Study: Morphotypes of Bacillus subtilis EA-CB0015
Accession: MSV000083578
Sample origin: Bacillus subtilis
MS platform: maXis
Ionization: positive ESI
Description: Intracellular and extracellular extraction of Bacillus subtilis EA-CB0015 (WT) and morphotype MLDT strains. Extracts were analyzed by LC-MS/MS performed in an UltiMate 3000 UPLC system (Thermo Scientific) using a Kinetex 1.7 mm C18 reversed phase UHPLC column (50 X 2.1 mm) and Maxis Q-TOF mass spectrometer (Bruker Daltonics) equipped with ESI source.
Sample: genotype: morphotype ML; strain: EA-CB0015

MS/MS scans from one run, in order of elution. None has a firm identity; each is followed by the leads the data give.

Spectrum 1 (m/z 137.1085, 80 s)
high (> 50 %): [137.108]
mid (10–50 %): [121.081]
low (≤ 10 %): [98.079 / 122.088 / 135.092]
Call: Ion formula C8H13N2+; adduct and structure open. A better scan would help confirm this.

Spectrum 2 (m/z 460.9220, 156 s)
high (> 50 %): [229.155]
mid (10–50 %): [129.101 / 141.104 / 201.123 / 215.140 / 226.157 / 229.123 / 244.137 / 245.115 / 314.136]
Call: Small ions: 141.104 C7H13N2O+. Formula: undetermined. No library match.

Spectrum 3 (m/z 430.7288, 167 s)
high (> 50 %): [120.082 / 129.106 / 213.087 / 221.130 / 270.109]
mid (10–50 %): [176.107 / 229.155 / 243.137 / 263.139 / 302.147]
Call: Small ions: 120.082 C8H10N+. Commonly read as 120.082 (phenylalanine immonium), though other structures fit. Formula: undetermined. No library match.

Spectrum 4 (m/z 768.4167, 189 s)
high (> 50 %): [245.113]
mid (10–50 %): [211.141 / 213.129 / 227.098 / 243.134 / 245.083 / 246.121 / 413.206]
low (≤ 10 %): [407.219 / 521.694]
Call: Best ion formula, uncertain: C35H58N7O12+. A better scan would help confirm this. (p = 0.67).
Peak assignments: 246.121 C8H16N5O4+; 245.113 C10H17N2O5+; 211.141 C6H19N4O4+

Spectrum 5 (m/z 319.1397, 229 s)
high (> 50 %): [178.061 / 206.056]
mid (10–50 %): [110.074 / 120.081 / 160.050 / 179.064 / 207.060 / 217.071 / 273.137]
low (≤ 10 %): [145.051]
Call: Likely formula C15H18N4O4 ([M+H]+, ion C15H19N4O4+). Class: Carboxylic acids and derivatives. A better scan would help confirm this. (p = 0.92).
Peak assignments: 273.137 C14H17N4O2+; 217.071 C10H9N4O2+; 206.056 C9H8N3O3+; 178.061 C8H8N3O2+; 160.050 C8H6N3O+; 120.081 C8H10N+

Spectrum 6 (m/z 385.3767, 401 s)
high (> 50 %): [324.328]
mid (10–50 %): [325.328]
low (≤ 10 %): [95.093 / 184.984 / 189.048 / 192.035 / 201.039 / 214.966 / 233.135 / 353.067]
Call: Best ion formula, uncertain: C23H49N2O2+. A better scan would help confirm this. (p = 0.71).
Structure candidates for C23H48N2O2 [M+H]+, most likely first: N,N-dimethyl-3-(octadecanoylamino)propan-1-amine oxide, CCCCCCCCCCCCCCCCCC(=O)NCCC[N+](C)(C)[O-] 0.31; other 0.69
Peak assignments: 324.328 C21H42NO+

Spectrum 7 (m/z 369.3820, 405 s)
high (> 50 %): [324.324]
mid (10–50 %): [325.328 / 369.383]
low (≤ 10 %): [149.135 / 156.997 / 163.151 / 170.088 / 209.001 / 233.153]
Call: Ion formula C23H49N2O+; adduct and structure open. A better scan would help confirm this.

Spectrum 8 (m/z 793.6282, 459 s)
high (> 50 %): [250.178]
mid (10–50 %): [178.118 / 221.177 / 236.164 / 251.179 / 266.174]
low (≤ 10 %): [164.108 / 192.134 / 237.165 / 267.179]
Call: Best ion formula, uncertain: C44H86N2NaO8+. (p = 0.50).
Peak assignments: 250.178 C13H25NNaO2+; 164.108 C10H14NO+
